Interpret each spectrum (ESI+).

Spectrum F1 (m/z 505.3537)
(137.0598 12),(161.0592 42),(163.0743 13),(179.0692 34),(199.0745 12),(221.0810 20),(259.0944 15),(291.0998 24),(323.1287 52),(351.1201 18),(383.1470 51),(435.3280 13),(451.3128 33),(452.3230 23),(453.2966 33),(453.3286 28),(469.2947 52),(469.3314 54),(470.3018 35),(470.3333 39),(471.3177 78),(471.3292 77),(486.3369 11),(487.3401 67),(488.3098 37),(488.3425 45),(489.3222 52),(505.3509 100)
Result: Ion formula C30H49O6+; adduct and structure open. Retention 2.6 min.

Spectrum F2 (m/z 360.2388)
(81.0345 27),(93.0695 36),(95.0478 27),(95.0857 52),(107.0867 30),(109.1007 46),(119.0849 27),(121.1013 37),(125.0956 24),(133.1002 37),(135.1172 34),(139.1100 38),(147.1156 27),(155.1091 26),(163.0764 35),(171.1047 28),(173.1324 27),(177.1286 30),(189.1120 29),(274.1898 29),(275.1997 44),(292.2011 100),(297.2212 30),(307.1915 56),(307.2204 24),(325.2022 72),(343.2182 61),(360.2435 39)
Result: Ion formula C18H34NO6+; adduct and structure open. This scan alone may not settle the call. Retention 2.6 min.

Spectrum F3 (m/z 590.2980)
(105.0329 43) (C7H5O+),(161.0961 19) (C11H13O+),(171.1167 12) (C13H15+),(187.0749 10) (C12H11O2+),(187.1105 9),(209.1322 10) (C16H17+),(211.1117 10) (C15H15O+),(211.1467 10),(225.1262 15) (C16H17O+),(227.1444 21) (C16H19O+),(239.1424 9) (C17H19O+),(249.1621 40),(255.1353 23),(259.1490 12) (C20H19+),(267.1731 45) (C19H23O+),(271.1619 9),(277.1576 29) (C20H21O+),(285.1814 29),(295.1687 100) (C20H23O2+),(296.1742 11),(313.1788 66) (C20H25O3+),(331.1846 21),(373.1963 20),(417.2052 20),(435.2198 16) (C20H35O10+ (C11H9N lost)),(495.2369 20) (C29H35O7+ (C2H9NO3 lost)),(537.2499 10) (C31H37O8+ (2 H2O + NH3 lost)),(555.2559 10) (C31H39O9+ (H2O + NH3 lost))
Result: Ion C31H44NO10+, likely [M+NH4]+ of C31H40O10; structure open. Retention 2.7 min.

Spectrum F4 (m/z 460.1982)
(135.0808 1),(137.0594 26) (C8H9O2+),(161.0593 32) (C10H9O2+),(162.0636 2),(199.0745 9) (C13H11O2+),(200.0793 1),(260.0839 1),(263.1077 1),(291.1010 49),(292.1056 10),(295.1353 1),(323.1276 100) (C20H19O4+ (C4H11NO4 lost)),(324.1306 14),(351.1232 5) (C21H19O5+ (C3H11NO3 lost)),(352.1252 1),(383.1472 42) (C22H23O6+ (C2H7NO2 lost)),(384.1533 5),(407.2528 2),(425.2689 6),(426.2715 1),(441.2638 2),(441.2963 2),(441.3301 2),(442.2687 1),(442.3073 2),(443.2778 12),(444.2830 2)
Result: Tentatively Dimeric coniferyl acetate, COc1cc(C2Oc3c(OC)cc(C=CCOC(C)=O)cc3C2COC(C)=O)ccc1O (C24H26O8, [M+NH4]+). Retention 2.7 min.
Possible structures for C24H26O8 [M+NH4]+ (probability): Dimeric coniferyl acetate, COc1cc(C2Oc3c(OC)cc(C=CCOC(C)=O)cc3C2COC(C)=O)ccc1O (0.57); not listed (0.43)

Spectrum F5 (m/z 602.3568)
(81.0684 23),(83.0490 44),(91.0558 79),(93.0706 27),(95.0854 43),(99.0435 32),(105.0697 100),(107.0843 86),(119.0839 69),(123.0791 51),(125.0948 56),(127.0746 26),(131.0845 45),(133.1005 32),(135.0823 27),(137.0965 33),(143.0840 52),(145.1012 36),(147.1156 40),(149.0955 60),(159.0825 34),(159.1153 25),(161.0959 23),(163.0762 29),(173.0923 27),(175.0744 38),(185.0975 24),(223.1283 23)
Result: Low-mass fragments fit 145.1012 C11H13+, 137.0965 C9H13O+, 105.0697 C8H9+, 95.0854 C7H11+, 93.0706 C7H9+. Formula: undetermined. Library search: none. Retention 2.7 min.

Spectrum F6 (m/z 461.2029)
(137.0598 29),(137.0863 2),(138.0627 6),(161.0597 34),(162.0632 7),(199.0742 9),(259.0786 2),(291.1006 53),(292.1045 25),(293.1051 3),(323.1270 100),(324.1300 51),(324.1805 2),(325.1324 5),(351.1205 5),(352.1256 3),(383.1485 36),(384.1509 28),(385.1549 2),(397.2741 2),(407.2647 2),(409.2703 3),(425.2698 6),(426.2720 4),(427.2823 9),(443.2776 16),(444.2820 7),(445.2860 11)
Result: Ion formula probably C24H30NO8+. The selected precursor is its M+1 isotope peak. Retention 2.7 min.

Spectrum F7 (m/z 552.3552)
(133.1017 9),(157.0863 11) (C8H13O3+),(157.0964 13),(165.0904 10) (C10H13O2+),(177.1680 9),(223.1654 10),(233.1538 17) (C15H21O2+),(251.1645 12) (C15H23O3+),(265.1592 10) (C19H21O+),(453.2831 10) (C25H41O7+ (C5H9NO lost)),(457.3002 11),(471.3051 22),(481.3063 10) (C26H43NO7+•),(481.3312 11),(483.3051 11),(489.3229 10) (C29H45O6+ (CH5NO2 lost)),(498.3139 10),(499.3023 40) (C30H43O6+ (2 H2O + NH3 lost)),(500.3120 12) (C30H44O6+•),(501.3174 16),(516.2993 11),(517.3130 100) (C30H45O7+ (H2O + NH3 lost)),(518.3134 21),(534.3055 9),(535.2632 9),(535.2770 15),(535.3254 35) (C30H47O8+ (NH3 lost)),(552.3534 19) (C30H50NO8+ precursor)
Result: Ion formula probably C30H50NO8+. Retention 2.7 min.

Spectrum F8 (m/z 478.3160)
(121.1022 8),(133.1000 7),(145.1015 9) (C11H13+),(151.0732 7),(161.1317 7),(163.0774 6),(191.1086 6),(197.1127 7),(217.1573 6),(223.1401 6),(383.2379 6),(407.2514 7),(407.2955 7),(415.2779 8),(425.2662 30) (C27H37O4+ (2 H2O + NH3 lost)),(425.3015 28),(426.2804 12),(433.2891 6),(441.3069 6),(442.2971 9) (C27H40NO4+ (2 H2O lost)),(443.2770 100) (C27H39O5+ (H2O + NH3 lost)),(443.3562 11),(444.2831 18),(460.2730 20),(460.3060 16) (C27H42NO5+ (H2O lost)),(461.2891 81) (C27H41O6+ (NH3 lost)),(462.2905 18),(478.3136 42) (C27H44NO6+ precursor)
Result: Ion formula probably C27H44NO6+. This scan alone may not settle the call. Retention 2.7 min.

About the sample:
Source given for the study: eudicotyledons
Instrument: Maxis II q-TOF
Preparation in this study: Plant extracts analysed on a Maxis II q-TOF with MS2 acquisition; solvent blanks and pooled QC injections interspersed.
Title: Various plant parts
MassIVE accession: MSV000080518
